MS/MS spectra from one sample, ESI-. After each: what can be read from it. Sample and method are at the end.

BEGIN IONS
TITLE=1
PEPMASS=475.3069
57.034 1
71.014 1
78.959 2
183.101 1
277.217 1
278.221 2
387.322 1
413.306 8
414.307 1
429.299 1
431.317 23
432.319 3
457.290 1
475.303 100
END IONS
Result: Precursor loses CO2 to 431.317. Candidate ion formulas, none certain: C29H39N4O2- 0.09. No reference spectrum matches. Collision energy 27.5.

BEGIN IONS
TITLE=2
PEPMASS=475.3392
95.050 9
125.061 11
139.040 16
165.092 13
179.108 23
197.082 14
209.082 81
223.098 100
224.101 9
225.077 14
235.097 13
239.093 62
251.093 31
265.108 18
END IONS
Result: Low-mass fragments fit 139.040 C7H7O3-, 125.061 C7H9O2-, 95.050 C6H7O-. No formula scored well. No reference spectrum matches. Collision energy 27.5.

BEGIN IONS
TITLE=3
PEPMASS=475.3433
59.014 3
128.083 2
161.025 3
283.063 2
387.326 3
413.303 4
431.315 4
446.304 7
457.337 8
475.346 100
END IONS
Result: Composition C29H47O5-; not identified further. Collision energy 27.5.

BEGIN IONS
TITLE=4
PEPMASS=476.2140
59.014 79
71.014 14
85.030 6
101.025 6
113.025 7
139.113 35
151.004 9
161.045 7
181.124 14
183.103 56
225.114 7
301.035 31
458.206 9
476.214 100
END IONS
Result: C21H34NO11-; most likely C21H35NO11 as [M-H]-. No structure assigned. Collision energy 27.5.
Peak formulas, by exact mass: 59.014 = C2H3O2- | 71.014 = C3H3O2- | 85.030 = C4H5O2- | 101.025 = C4H5O3- | 113.025 = C5H5O3- | 139.113 = C9H15O- | 161.045 = C6H9O5- | 181.124 = C11H17O2- | 183.103 = C10H15O3- | 225.114 = C12H17O4- | 476.214 = C21H34NO11- (precursor)

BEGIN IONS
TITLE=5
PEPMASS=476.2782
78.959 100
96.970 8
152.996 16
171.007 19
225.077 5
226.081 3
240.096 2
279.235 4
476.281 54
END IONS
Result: [M-H]- of C23H44NO7P; probably GP-NAE 18:2, CCCCCC=CCC=CCCCCCCCC(=O)NCCOP(=O)(O)OCC(O)CO or a near isomer. Likely class: Glycerophospholipids. Collision energy 27.5.
Peak formulas, by exact mass: 78.959 = O3P- | 96.970 = H2O4P- | 152.996 = C3H6O5P- | 171.007 = C3H8O6P- | 476.281 = C23H43NO7P- (precursor)
Chance of each structure for C23H44NO7P [M-H]-: GP-NAE 18:2, CCCCCC=CCC=CCCCCCCCC(=O)NCCOP(=O)(O)OCC(O)CO 77% | other 23%

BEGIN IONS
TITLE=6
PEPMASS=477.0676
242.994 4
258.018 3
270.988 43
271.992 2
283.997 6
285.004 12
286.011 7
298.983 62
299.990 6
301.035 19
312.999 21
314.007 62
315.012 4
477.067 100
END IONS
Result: Tentatively COc1c(OC2OC(CO)C(O)C(O)C2O)cc2c(=O)oc3c(O)c(O)cc4c(=O)oc1c2c34 or a related isomer (C21H18O13, [M-H]-). Collision energy 27.5.
Peak formulas, by exact mass: 301.035 = C15H9O7- | 477.067 = C21H17O13- (precursor)

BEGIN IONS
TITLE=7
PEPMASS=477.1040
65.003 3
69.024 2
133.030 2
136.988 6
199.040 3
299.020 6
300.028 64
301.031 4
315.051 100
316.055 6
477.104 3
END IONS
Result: Tentatively Neochilenin, COc1c(-c2ccc(OC3OC(CO)C(O)C(O)C3O)c(O)c2)oc2cc(O)cc(O)c2c1=O or a related isomer (C22H22O12, [M-H]-). Likely class: Flavonoids. Collision energy 27.5.
Peak formulas, by exact mass: 300.028 = C15H8O7-• | 315.051 = C16H11O7- | 477.104 = C22H21O12- (precursor)

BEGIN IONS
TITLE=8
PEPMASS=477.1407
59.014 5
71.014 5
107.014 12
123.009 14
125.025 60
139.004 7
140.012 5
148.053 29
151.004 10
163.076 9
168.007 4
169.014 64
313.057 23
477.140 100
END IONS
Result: Tentatively C=CCc1ccc(OC2OC(COC(=O)c3cc(O)c(O)c(O)c3)C(O)C(O)C2O)c(OC)c1 or a related isomer (C23H26O11, [M-H]-). Likely class: Organooxygen compounds. Collision energy 27.5.
Peak formulas, by exact mass: 59.014 = C2H3O2- | 71.014 = C3H3O2- | 125.025 = C6H5O3- | 148.053 = C9H8O2-• | 163.076 = C10H11O2- | 169.014 = C7H5O5- | 313.057 = C13H13O9- | 477.140 = C23H25O11- (precursor)
Chance of each structure for C23H26O11 [M-H]-: C=CCc1ccc(OC2OC(COC(=O)c3cc(O)c(O)c(O)c3)C(O)C(O)C2O)c(OC)c1 40% | other 60%

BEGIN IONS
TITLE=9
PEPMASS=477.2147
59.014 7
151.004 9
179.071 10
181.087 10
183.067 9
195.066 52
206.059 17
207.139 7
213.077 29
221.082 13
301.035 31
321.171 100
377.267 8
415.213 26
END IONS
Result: Tentative composition C26H29N4O5-. Collision energy 27.5.
Peak formulas, by exact mass: 59.014 = C2H3O2- | 179.071 = C10H11O3- | 181.087 = C10H13O3- | 183.067 = C9H11O4- | 195.066 = C10H11O4- | 206.059 = C11H10O4-• | 207.139 = C13H19O2- | 213.077 = C10H13O5- | 221.082 = C12H13O4- | 321.171 = C18H25O5-
Chance of each structure for C26H30N4O5 [M-H]-: O=C(O)Cc1ccc(CCC(=O)Nc2cncc(N3CCCC(OC4=C(O)CCC=C4)C3)n2)cc1 14% | other 86%

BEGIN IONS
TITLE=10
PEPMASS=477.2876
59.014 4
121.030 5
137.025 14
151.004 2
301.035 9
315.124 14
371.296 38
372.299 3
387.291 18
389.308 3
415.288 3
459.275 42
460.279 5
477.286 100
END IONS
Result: Low-mass fragments fit 59.014 C2H3O2-. No formula scored well. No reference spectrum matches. Collision energy 27.5.

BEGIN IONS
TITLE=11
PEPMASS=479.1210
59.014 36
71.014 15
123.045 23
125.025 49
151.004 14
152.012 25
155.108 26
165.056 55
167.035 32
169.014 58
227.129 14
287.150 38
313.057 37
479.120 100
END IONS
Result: Low-mass fragments fit 155.108 C9H15O2-, 125.025 C6H5O3-, 123.045 C7H7O2-, 71.014 C3H3O2-, 59.014 C2H3O2-. Candidate ion formulas, none certain: C23H19N4O8- 0.32. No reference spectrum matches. Collision energy 27.5.

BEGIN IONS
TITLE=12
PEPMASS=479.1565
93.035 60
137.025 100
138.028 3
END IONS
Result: C23H27O11-; most likely C23H28O11 as [M-H]-. No structure assigned. Collision energy 27.5.
Peak formulas, by exact mass: 93.035 = C6H5O- | 137.025 = C7H5O3-

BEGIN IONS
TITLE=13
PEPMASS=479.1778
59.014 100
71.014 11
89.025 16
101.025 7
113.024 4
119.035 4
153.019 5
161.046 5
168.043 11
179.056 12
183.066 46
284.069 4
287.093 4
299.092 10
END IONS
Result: Reads as metal adduct ion. Collision energy 27.5.

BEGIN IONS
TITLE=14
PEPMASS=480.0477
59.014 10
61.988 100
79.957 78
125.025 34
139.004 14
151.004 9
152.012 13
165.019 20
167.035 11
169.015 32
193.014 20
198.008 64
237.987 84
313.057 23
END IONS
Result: Low-mass fragments fit 125.025 C6H5O3-, 59.014 C2H3O2-. No formula scored well. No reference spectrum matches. Collision energy 27.5.

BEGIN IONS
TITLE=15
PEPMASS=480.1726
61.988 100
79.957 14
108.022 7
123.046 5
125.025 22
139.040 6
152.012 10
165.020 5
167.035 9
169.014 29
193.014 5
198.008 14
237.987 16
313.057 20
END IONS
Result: Low-mass fragments fit 139.040 C7H7O3-, 125.025 C6H5O3-, 123.046 C7H7O2-. No formula scored well. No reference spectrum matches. Collision energy 27.5.

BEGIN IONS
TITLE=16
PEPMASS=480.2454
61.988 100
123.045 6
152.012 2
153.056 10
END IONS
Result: Candidate ion formulas, none certain: C21H38NO11- 0.86. Assuming C21H38NO11-: assigned ions: 153.056 C8H9O3-, 123.045 C7H7O2-. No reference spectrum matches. Collision energy 27.5.

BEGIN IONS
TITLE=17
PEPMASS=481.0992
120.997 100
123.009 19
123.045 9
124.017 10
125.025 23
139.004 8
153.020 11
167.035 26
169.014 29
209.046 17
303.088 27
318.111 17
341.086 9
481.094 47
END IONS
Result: Composition C21H21O13-; not identified further. Collision energy 27.5.
Peak formulas, by exact mass: 123.045 = C7H7O2- | 124.017 = C6H4O3-• | 125.025 = C6H5O3- | 153.020 = C7H5O4- | 167.035 = C8H7O4- | 169.014 = C7H5O5- | 209.046 = C10H9O5- | 303.088 = C16H15O6- | 318.111 = C17H18O6-• | 481.094 = C21H21O13- (precursor)

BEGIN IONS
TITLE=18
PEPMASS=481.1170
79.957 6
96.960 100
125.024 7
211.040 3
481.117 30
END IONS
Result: Candidate ion formulas, none certain: C22H25O10S- 0.66. If right, neutral C22H26O10S, [M-H]-. Assuming C22H25O10S-: main product ions: 125.024 C6H5O3-, 96.960 HO4S-. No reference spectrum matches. Collision energy 27.5.

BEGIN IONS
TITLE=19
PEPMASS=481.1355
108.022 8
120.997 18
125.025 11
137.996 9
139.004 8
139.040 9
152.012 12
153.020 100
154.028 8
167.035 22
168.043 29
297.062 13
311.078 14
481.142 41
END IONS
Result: Tentatively COc1cc(C(=O)OCC2OC(Oc3cc(O)c(OC)c(OC)c3)C(O)C(O)C2O)ccc1O or a related isomer (C22H26O12, [M-H]-). Likely class: Tannins. Collision energy 27.5.
Peak formulas, by exact mass: 125.025 = C6H5O3- | 139.040 = C7H7O3- | 152.012 = C7H4O4-• | 153.020 = C7H5O4- | 167.035 = C8H7O4- | 168.043 = C8H8O4-• | 297.062 = C13H13O8- | 311.078 = C14H15O8-

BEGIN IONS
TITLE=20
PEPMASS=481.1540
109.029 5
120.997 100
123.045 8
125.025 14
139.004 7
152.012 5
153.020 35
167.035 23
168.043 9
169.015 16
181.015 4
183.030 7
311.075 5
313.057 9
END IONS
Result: Low-mass fragments fit 125.025 C6H5O3-, 123.045 C7H7O2-. Candidate ion formulas, none certain: C23H29O9S- 0.45. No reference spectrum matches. Collision energy 27.5.

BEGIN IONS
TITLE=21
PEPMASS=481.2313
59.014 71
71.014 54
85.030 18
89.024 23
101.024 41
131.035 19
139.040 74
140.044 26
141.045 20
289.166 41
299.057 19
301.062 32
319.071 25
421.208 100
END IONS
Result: Low-mass fragments fit 139.040 C7H7O3-, 131.035 C5H7O4-, 101.024 C4H5O3-, 89.024 C3H5O3-, 85.030 C4H5O2-, 71.014 C3H3O2-, 59.014 C2H3O2-. Often a marker: 89.024 (lactate); isomers are possible. No formula scored well. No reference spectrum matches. Collision energy 27.5.

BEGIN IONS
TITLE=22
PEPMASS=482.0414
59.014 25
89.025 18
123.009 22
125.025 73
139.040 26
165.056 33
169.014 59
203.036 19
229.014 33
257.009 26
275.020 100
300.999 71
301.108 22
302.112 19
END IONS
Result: Low-mass fragments fit 139.040 C7H7O3-, 125.025 C6H5O3-, 89.025 C3H5O3-, 59.014 C2H3O2-. Often a marker: 89.025 (lactate); isomers are possible. Candidate ion formulas, none certain: C21H18Cl2NO8- 0.12. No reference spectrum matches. Collision energy 27.5.

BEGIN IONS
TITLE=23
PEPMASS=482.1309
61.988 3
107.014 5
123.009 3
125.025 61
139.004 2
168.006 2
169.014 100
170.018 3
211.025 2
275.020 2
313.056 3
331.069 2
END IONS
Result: Tentative composition C21H24NO12-. Collision energy 27.5.
Peak formulas, by exact mass: 125.025 = C6H5O3- | 169.014 = C7H5O5-

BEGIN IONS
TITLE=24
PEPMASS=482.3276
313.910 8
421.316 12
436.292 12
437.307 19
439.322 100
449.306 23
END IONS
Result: Tentative composition C30H44NO4-. Collision energy 27.5.
Peak formulas, by exact mass: 437.307 = C29H41O3- (CH3NO lost) | 439.322 = C29H43O3- (HNCO lost)

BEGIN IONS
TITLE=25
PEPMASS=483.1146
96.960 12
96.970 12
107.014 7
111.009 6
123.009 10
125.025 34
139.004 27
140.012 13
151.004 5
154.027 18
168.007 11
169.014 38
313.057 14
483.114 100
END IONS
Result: Tentatively COc1cc(OC2OC(COC(=O)c3cc(O)c(O)c(O)c3)C(O)C(O)C2O)cc(O)c1OC or a related isomer (C21H24O13, [M-H]-). Collision energy 27.5.
Peak formulas, by exact mass: 111.009 = C5H3O3- | 125.025 = C6H5O3- | 140.012 = C6H4O4-• | 154.027 = C7H6O4-• | 168.007 = C7H4O5-• | 169.014 = C7H5O5- | 313.057 = C13H13O9- | 483.114 = C21H23O13- (precursor)
Chance of each structure for C21H24O13 [M-H]-: COc1cc(OC2OC(COC(=O)c3cc(O)c(O)c(O)c3)C(O)C(O)C2O)cc(O)c1OC 7% | COc1cc(OC2OC(COC(=O)c3cc(O)c(O)c(O)c3)C(O)C(O)C2O)cc(OC)c1O 3% | other 90%

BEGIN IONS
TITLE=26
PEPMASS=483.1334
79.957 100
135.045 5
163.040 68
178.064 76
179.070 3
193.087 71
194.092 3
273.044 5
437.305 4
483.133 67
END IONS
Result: C22H27O10S-; most likely C22H28O10S as [M-H]-. No structure assigned. Collision energy 27.5.
Peak formulas, by exact mass: 135.045 = C8H7O2- | 163.040 = C9H7O3- | 178.064 = C10H10O3-• | 193.087 = C11H13O3- | 273.044 = C11H13O6S- | 483.133 = C22H27O10S- (precursor)

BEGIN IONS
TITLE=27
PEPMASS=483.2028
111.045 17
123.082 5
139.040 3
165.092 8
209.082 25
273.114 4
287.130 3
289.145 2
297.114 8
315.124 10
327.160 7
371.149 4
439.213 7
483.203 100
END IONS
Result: C27H31O8-; most likely C27H32O8 as [M-H]-. No structure assigned. Collision energy 27.5.
Peak formulas, by exact mass: 111.045 = C6H7O2- | 123.082 = C8H11O- | 139.040 = C7H7O3- | 165.092 = C10H13O2- | 209.082 = C11H13O4- | 273.114 = C16H17O4- | 287.130 = C17H19O4- | 289.145 = C17H21O4- | 297.114 = C18H17O4- | 315.124 = C18H19O5- | 327.160 = C20H23O4- | 371.149 = C21H23O6- | 439.213 = C26H31O6- (CO2 lost) | 483.203 = C27H31O8- (precursor)

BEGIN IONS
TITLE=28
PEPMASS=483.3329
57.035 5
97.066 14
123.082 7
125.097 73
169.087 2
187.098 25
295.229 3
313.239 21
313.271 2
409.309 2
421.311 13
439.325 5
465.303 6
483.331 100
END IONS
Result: Tentative composition C27H47O7-. Collision energy 27.5.
Peak formulas, by exact mass: 57.035 = C3H5O- | 97.066 = C6H9O- | 123.082 = C8H11O- | 125.097 = C8H13O- | 187.098 = C9H15O4- | 295.229 = C18H31O3- | 313.239 = C18H33O4- | 483.331 = C27H47O7- (precursor)

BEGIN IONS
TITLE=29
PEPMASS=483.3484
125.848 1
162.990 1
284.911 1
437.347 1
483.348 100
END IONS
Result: Composition C31H47O4-; not identified further. Collision energy 27.5.

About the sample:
Study organism: Callistemon rigidus
Acquired on: Q Exactive
Study: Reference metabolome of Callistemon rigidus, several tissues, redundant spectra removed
